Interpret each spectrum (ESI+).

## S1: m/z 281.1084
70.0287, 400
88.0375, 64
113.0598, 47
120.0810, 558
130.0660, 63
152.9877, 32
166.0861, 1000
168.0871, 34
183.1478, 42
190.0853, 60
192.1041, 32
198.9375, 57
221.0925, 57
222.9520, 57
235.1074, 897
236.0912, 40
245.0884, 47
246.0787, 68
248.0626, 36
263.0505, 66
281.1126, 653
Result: Low-mass fragments fit 130.0660 C9H8N+, 120.0810 C8H10N+, 70.0287 C3H4NO+. Observed at 2.1 min.

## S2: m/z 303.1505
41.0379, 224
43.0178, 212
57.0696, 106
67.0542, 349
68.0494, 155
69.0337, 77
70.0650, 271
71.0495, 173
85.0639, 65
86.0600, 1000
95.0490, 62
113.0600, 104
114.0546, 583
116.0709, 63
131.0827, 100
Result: Low-mass fragments fit 86.0600 C4H8NO+, 70.0650 C4H8N+, 67.0542 C5H7+. Observed at 2.0 min.

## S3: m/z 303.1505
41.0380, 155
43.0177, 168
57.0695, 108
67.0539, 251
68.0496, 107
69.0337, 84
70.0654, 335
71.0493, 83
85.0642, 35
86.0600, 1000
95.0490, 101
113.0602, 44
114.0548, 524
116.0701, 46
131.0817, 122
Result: Low-mass fragments fit 86.0600 C4H8NO+, 70.0654 C4H8N+, 67.0539 C5H7+. Observed at 2.0 min.

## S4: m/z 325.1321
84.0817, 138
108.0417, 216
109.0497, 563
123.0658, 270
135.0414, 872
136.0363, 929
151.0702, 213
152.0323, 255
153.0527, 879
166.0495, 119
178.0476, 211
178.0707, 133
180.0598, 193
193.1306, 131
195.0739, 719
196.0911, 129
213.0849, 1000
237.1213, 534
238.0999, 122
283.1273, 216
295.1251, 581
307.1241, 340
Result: Neutral losses: C5H7NO3 to 196.0911. Low-mass fragments fit 84.0817 C5H10N+. Observed at 2.0 min.

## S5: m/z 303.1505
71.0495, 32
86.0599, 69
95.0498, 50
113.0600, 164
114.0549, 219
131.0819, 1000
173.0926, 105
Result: Low-mass fragments fit 114.0549 C5H8NO2+, 86.0599 C4H8NO+. Observed at 2.0 min.

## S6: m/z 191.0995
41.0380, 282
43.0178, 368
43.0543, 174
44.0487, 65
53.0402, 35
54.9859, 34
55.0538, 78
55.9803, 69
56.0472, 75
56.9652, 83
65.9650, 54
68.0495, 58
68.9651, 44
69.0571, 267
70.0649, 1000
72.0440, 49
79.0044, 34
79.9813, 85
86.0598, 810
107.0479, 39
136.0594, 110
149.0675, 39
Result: No annotation. Observed at 2.0 min.

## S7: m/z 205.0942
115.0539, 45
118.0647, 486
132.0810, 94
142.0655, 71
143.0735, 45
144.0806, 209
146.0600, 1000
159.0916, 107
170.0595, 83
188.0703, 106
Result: Low-mass fragments fit 132.0810 C9H10N+. Ranked ion formulas (unconfirmed): C9H14N2NaO2+ 0.09. Observed at 2.0 min.

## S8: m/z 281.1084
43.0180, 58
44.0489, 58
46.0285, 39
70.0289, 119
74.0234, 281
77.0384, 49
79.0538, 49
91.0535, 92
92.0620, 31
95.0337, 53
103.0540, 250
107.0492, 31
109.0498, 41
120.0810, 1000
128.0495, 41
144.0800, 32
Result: Low-mass fragments fit 120.0810 C8H10N+, 103.0540 C8H7+, 74.0234 C2H4NO2+. Ranked ion formulas (unconfirmed): C8H17N4O7+ 0.13. Observed at 2.1 min.

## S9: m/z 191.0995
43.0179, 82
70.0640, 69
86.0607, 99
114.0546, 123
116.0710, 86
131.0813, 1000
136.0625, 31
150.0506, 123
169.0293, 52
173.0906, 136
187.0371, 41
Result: Low-mass fragments fit 116.0710 C5H10NO2+. Observed at 2.0 min.

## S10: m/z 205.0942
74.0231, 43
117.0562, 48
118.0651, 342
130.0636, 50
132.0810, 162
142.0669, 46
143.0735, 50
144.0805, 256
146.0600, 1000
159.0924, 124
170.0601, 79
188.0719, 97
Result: Low-mass fragments fit 132.0810 C9H10N+. Observed at 2.0 min.

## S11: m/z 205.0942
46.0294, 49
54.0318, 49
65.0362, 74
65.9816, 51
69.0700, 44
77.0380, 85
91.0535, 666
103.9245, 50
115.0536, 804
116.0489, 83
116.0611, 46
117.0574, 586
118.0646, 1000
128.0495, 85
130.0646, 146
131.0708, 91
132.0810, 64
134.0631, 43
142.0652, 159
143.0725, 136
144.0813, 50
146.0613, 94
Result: Low-mass fragments fit 131.0708 C6H11O3+, 91.0535 C7H7+, 77.0380 C6H5+. Observed at 2.0 min.

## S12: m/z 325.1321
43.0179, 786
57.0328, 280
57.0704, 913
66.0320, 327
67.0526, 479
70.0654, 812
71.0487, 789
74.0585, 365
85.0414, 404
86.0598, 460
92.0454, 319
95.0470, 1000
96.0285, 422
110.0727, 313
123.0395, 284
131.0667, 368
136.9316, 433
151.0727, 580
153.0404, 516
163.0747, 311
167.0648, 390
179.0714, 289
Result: Low-mass fragments fit 70.0654 C4H8N+, 57.0704 C4H9+, 43.0179 C2H3O+. Observed at 2.0 min.

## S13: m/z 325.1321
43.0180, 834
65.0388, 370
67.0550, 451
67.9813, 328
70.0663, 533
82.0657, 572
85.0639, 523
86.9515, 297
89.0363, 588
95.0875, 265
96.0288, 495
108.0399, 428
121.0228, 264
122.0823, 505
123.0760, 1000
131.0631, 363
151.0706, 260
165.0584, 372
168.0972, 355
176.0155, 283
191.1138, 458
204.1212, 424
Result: Low-mass fragments fit 82.0657 C5H8N+, 67.0550 C5H7+, 43.0180 C2H3O+. Observed at 2.0 min.

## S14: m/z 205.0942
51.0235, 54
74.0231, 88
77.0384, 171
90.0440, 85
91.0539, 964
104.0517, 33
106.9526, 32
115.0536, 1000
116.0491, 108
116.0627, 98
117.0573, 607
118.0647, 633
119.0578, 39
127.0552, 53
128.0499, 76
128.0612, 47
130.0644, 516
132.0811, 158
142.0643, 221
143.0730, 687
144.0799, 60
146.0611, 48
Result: Low-mass fragments fit 132.0811 C9H10N+, 91.0539 C7H7+, 77.0384 C6H5+. Observed at 2.0 min.

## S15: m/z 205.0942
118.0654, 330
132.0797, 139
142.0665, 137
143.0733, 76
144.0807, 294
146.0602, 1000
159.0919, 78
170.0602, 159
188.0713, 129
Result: No confident match or formula. Observed at 2.0 min.

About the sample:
Species: Penicillium atrosanguineum
Acquired on: 6545 Q-TOF LC/MS
Preparation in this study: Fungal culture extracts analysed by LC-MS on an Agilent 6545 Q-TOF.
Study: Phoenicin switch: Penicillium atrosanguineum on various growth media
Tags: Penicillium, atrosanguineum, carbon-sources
